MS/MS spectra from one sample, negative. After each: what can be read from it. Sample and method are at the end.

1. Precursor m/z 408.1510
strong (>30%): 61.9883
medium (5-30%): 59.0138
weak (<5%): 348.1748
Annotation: Formula candidates: C16H26NO11- (85% of fragment height). Small ions: 59.0138 C2H3O2-. CE 27.5.

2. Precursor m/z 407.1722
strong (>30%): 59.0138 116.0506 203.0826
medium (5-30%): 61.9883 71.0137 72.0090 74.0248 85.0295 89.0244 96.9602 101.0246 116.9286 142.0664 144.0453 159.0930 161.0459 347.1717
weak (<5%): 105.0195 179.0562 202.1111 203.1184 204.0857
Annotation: Possibly a dimer of the ion at 203.0826. Formula candidates: C14H27N6O6S- (92% of fragment height). Small ions: 161.0459 C6H9O5-, 159.0930 C10H11N2-, 142.0664 C10H8N-, 116.0506 C8H6N-, 101.0246 C4H5O3-, 89.0244 C3H5O3-, 85.0295 C4H5O2-, 74.0248 C2H4NO2-, 72.0090 C2H2NO2-, 71.0137 C3H3O2-, 59.0138 C2H3O2-. CE 27.5.

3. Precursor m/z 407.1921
strong (>30%): 59.0138 [C2H3O2-]
medium (5-30%): 101.0607 [C5H9O2-] 115.0765 [C6H11O2-] 134.0375 [C8H6O2-•] 275.0922
weak (<5%): 133.0295 [C8H5O2-] 177.0193 178.0277
Annotation: Best ion formula, uncertain: C18H31O10-. Estimated probability 0.63. CE 27.5.

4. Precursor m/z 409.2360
strong (>30%): 78.9590 [O3P-] 152.9958 [C3H6O5P-]
medium (5-30%): 409.2346 [C19H38O7P- (precursor)]
weak (<5%): 69.9422 96.9696 [H2O4P-] 171.0065 255.2325
Annotation: Likely the lipid LPA 16:0 (C19H39O7P, [M-H]-). Estimated probability 0.84. CE 27.5.

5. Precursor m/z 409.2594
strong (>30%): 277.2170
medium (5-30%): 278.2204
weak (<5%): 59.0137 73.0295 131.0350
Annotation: C23H37O6-; most likely C23H38O6 as [M-H]-. No structure assigned. CE 27.5.

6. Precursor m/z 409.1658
strong (>30%): 67.0189 [C4H3O-] 121.0296 [C7H5O2-] 189.0557 [C11H9O3-]
medium (5-30%): 78.9590 152.9958
weak (<5%): 93.0346 127.0514 145.0630 161.0611 188.0480 190.0594 241.2174 310.0845
Annotation: C24H25O6-; most likely C24H26O6 as [M-H]-. No structure assigned. Estimated probability 0.80. CE 27.5.

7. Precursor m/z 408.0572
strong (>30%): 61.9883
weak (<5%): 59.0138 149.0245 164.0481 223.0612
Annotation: Formula candidates: C17H14NO11- (100% of fragment height). CE 27.5.

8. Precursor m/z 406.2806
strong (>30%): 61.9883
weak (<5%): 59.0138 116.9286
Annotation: Formula candidates: C20H40NO7- (67% of fragment height). CE 27.5.

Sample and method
Source given for the study: Zanthoxylum armatum
Acquired on: Q Exactive
Dataset: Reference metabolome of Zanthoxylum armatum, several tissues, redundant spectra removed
